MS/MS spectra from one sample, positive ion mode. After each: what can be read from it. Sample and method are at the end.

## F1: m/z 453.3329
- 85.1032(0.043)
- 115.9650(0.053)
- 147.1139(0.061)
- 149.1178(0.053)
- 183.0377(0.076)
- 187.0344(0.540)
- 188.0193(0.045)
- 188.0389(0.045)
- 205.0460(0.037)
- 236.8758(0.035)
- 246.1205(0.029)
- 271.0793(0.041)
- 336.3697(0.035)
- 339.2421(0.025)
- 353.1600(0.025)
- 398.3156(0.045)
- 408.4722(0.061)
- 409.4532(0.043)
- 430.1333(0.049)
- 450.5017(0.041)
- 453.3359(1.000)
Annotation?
Best ion formula, uncertain: C30H45O3+. A better scan would help confirm this. It comes off at 765 s.

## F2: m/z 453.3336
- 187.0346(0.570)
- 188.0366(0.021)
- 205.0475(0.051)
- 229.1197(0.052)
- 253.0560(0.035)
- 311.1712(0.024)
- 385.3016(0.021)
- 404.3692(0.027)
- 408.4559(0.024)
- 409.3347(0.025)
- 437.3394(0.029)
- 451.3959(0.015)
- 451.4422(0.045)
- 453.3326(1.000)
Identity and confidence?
Best ion formula, uncertain: C28H46NaO3+. It comes off at 767 s.
Peak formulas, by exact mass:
m/z 187.0346 C9H8NaO3+
m/z 453.3326 C28H46NaO3+ precursor
Structure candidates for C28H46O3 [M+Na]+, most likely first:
Cc1c(O)cc2c(c1C=O)OC(C)(CCCC(C)CCCC(C)CCCC(C)C)CC2 11%
Cc1cc(O)c(C=O)c2c1OC(C)(CCCC(C)CCCC(C)CCCC(C)C)CC2 10%
CC(=O)c1c(O)ccc2c1OC(C)(CCCC(C)CCCC(C)CCCC(C)C)CC2 6%
CC(=O)c1cc2c(cc1O)OC(C)(CCCC(C)CCCC(C)CCCC(C)C)CC2 4%
none of these 69%

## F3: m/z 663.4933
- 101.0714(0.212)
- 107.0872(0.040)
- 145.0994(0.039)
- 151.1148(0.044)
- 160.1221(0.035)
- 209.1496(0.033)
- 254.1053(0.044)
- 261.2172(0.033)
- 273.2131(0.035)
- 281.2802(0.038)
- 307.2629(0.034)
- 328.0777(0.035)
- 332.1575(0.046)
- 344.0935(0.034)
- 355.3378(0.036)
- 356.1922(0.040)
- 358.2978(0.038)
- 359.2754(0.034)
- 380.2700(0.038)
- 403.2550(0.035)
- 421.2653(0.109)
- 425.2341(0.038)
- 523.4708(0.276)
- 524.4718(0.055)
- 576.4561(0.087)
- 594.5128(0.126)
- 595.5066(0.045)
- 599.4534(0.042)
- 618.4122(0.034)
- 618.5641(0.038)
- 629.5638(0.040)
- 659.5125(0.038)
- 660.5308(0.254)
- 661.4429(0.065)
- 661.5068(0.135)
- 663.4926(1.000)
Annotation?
Best ion formula, uncertain: C36H72O8P+. A better scan would help confirm this. It comes off at 767 s.

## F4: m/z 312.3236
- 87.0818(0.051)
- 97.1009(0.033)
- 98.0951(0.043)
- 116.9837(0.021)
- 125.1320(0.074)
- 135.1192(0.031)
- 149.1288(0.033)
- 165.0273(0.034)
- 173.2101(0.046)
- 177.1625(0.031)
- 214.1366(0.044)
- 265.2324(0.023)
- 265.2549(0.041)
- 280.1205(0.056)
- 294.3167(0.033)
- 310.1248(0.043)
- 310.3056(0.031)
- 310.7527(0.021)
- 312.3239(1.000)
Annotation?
Best ion formula, uncertain: C20H42NO+. It comes off at 752 s.

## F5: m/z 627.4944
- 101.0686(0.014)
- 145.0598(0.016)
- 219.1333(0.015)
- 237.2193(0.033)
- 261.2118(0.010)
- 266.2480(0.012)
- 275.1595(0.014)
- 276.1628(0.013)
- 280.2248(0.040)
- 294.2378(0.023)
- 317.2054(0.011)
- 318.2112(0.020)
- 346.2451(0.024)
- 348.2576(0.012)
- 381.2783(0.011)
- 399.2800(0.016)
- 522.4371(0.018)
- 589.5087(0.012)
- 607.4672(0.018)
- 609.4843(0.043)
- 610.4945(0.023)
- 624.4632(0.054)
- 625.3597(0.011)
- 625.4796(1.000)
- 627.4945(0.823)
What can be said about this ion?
Best ion formula, uncertain: C38H68NaO5+. This ion alone may not settle the call. It comes off at 755 s.

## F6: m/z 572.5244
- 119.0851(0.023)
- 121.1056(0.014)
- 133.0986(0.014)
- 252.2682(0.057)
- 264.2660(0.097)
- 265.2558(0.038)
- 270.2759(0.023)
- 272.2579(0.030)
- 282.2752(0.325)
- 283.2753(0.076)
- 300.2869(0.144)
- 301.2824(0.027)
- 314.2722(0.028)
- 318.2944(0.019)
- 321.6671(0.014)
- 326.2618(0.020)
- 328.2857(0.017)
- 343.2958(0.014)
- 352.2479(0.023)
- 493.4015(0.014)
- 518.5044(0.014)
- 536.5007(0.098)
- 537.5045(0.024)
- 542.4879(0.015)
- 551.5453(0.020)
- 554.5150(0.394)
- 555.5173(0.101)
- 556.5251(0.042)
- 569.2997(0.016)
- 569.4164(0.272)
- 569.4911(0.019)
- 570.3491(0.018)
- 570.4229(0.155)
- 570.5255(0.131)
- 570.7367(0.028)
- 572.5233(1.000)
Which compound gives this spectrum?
Best ion formula, uncertain: C34H70NO5+. A better scan would help confirm this. It comes off at 766 s.

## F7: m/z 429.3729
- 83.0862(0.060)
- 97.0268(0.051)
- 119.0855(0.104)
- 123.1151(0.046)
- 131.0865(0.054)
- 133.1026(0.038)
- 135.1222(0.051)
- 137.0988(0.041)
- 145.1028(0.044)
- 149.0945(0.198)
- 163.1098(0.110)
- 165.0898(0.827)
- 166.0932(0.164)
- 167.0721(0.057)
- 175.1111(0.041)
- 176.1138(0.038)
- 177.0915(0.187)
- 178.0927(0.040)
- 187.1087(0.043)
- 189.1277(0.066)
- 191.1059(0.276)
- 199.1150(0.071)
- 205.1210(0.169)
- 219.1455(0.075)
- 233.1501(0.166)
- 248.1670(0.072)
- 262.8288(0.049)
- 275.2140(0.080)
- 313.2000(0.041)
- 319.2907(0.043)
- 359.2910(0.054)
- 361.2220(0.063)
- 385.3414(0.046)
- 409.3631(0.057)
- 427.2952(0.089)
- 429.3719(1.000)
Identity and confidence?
Best ion formula, uncertain: C29H49O2+. It comes off at 761 s.
Peak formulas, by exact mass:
m/z 83.0862 C6H11+
m/z 97.0268 C5H5O2+
m/z 119.0855 C9H11+
m/z 123.1151 C9H15+
m/z 149.0945 C10H13O+
m/z 163.1098 C11H15O+
m/z 165.0898 C10H13O2+
m/z 175.1111 C12H15O+
m/z 177.0915 C11H13O2+
m/z 189.1277 C13H17O+
m/z 191.1059 C12H15O2+
m/z 205.1210 C13H17O2+
m/z 359.2910 C24H39O2+ (C5H10 lost)
m/z 429.3719 C29H49O2+ precursor

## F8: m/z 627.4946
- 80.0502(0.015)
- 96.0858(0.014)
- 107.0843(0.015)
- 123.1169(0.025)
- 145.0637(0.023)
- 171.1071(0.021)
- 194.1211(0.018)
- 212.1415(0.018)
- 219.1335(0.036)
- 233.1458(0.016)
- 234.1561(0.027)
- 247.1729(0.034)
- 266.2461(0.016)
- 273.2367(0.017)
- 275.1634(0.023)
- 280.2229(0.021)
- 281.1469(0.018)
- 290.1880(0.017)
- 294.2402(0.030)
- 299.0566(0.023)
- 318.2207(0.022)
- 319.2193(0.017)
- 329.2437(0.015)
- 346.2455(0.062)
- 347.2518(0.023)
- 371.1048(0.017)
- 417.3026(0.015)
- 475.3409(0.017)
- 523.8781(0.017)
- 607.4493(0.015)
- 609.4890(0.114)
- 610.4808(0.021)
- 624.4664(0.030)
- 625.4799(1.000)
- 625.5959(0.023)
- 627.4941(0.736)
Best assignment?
Best ion formula, uncertain: C38H68NaO5+. This ion alone may not settle the call. It comes off at 754 s.

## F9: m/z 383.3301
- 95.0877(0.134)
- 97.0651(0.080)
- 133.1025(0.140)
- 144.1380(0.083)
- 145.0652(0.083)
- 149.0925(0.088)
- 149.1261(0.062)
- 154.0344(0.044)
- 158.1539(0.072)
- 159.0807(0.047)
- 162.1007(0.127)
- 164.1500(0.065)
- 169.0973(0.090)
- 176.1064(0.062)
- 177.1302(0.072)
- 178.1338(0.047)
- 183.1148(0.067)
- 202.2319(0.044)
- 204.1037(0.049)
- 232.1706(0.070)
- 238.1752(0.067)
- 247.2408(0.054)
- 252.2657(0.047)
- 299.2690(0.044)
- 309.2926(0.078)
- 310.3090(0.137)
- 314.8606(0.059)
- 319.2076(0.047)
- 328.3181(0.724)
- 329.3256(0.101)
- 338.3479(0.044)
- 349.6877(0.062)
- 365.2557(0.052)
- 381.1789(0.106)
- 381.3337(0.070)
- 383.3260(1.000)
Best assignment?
Best ion formula, uncertain: C27H43O+. A better scan would help confirm this. It comes off at 764 s.

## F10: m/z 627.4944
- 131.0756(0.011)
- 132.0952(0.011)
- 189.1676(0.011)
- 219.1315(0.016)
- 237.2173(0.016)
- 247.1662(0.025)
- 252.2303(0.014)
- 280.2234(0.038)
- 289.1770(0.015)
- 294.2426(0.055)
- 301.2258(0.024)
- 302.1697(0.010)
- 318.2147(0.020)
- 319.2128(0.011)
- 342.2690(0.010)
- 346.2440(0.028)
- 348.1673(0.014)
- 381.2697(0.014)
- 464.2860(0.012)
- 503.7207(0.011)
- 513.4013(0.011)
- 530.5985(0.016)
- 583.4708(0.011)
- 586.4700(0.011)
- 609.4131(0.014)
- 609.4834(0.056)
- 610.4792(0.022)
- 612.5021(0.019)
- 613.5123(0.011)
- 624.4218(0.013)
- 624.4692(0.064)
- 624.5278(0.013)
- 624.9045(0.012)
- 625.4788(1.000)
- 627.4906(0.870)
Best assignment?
Best ion formula, uncertain: C38H68NaO5+. This ion alone may not settle the call. It comes off at 753 s.

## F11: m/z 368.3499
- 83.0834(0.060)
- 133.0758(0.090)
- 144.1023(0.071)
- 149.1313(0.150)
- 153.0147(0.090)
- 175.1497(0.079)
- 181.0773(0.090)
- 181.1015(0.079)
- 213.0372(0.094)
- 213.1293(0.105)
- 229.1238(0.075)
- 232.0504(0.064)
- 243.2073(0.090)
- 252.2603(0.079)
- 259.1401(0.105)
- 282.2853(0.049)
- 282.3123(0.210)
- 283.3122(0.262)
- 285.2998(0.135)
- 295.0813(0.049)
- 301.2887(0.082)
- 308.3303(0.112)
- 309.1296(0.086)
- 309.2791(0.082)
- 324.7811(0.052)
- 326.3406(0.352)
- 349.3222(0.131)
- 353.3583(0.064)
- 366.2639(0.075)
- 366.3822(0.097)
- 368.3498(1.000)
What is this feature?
Best ion formula, uncertain: C23H46NO2+. It comes off at 752 s.

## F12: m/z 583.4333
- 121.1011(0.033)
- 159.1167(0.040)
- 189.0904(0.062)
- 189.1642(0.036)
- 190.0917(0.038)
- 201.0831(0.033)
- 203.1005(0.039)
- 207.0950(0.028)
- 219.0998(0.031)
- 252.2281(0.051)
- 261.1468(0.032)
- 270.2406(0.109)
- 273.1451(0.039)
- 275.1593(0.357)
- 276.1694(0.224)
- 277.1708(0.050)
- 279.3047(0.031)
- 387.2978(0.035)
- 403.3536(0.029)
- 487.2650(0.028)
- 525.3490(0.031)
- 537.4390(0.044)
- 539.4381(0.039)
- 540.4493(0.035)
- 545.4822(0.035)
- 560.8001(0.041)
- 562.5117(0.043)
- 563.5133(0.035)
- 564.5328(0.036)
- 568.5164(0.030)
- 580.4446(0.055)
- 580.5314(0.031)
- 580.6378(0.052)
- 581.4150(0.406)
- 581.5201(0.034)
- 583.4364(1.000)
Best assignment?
By mass alone: 159.1167 C12H15+, 121.1011 C9H13+. It comes off at 764 s.

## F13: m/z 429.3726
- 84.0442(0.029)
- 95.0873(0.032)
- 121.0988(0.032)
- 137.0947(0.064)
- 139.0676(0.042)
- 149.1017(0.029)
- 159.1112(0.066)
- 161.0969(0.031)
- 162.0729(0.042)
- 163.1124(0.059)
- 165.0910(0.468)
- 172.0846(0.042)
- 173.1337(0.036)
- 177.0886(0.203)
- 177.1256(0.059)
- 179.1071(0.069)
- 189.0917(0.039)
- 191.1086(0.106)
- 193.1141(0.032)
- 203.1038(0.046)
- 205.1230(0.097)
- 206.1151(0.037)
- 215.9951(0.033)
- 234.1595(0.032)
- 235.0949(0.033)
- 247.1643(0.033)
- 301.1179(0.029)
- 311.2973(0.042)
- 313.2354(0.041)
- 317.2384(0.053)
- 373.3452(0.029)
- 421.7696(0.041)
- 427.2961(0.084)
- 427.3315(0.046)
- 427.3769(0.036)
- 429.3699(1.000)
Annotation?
Best ion formula, uncertain: C29H49O2+. It comes off at 764 s.
Peak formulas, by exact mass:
m/z 137.0947 C9H13O+
m/z 165.0910 C10H13O2+
m/z 177.1256 C12H17O+
m/z 179.1071 C11H15O2+
m/z 205.1230 C13H17O2+
m/z 373.3452 C26H45O+ (C3H4O lost)
m/z 429.3699 C29H49O2+ precursor

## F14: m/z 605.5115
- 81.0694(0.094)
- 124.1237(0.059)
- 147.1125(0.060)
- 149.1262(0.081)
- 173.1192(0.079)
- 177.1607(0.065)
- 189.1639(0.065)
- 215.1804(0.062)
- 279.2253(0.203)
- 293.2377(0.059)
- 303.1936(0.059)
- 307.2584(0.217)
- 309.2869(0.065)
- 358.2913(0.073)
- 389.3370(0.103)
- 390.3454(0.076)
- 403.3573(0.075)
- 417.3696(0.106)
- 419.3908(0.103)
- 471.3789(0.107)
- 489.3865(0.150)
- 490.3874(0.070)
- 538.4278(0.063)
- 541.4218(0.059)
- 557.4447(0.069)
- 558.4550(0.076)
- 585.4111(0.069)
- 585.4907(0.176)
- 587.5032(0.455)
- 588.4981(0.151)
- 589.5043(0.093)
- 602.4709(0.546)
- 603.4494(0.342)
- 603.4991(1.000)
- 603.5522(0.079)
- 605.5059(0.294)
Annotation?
Best ion formula, uncertain: C38H69O5+. It comes off at 762 s.

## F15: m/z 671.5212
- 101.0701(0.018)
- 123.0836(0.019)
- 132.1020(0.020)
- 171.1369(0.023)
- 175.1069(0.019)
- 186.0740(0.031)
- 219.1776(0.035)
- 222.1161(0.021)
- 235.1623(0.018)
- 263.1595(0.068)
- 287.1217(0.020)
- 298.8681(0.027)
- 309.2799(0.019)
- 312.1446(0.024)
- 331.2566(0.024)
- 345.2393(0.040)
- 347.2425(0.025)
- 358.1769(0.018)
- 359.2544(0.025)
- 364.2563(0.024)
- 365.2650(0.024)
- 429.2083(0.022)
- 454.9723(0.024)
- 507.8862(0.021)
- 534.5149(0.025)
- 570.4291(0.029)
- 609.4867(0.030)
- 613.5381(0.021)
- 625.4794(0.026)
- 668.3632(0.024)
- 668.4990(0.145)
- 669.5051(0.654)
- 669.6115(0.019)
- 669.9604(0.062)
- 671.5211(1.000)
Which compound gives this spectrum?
Best ion formula, uncertain: C42H71O6+. A better scan would help confirm this. It comes off at 766 s.

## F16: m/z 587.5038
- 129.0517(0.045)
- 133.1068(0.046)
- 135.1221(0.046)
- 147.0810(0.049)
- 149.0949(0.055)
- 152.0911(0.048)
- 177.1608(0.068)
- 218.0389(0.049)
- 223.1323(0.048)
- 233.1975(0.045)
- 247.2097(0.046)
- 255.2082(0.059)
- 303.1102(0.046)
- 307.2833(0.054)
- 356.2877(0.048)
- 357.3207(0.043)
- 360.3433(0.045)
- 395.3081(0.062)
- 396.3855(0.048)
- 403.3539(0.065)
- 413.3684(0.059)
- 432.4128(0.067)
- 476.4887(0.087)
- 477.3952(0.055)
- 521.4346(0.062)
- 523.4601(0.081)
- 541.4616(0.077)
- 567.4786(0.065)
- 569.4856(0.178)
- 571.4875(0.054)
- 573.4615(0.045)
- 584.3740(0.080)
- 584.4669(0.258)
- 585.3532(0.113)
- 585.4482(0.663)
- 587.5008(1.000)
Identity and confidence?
Best ion formula, uncertain: C38H67O4+. A better scan would help confirm this. It comes off at 756 s.

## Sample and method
Organism: Mus musculus
Instrument: maXis
Preparation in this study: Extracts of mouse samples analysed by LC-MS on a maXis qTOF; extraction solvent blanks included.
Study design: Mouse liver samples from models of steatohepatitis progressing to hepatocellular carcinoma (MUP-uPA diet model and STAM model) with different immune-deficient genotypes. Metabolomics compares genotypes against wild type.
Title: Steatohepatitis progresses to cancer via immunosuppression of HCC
Tags: HCC, NAFLD, NASH
